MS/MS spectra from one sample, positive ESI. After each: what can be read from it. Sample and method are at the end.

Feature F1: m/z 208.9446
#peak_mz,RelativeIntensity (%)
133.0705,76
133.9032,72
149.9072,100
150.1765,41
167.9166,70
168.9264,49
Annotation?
Likely inorganic or metal-containing ion. A better scan would help confirm this. Estimated probability 0.78. The spectrum may be mixed. Retention time: 1292 s. CE 15.

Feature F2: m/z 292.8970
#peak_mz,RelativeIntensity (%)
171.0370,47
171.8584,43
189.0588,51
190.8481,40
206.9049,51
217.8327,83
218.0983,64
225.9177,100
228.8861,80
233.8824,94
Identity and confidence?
Formula: undetermined. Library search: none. The spectrum may be mixed. Retention time: 1342 s. CE 15.

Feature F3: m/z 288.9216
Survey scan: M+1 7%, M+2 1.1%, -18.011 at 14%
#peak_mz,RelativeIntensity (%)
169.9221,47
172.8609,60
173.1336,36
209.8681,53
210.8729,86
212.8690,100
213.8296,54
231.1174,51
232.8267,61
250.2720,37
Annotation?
Formula: undetermined. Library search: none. Retention time: 1268 s. CE 15.

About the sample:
MS platform: Waters SYNAPT G2-S
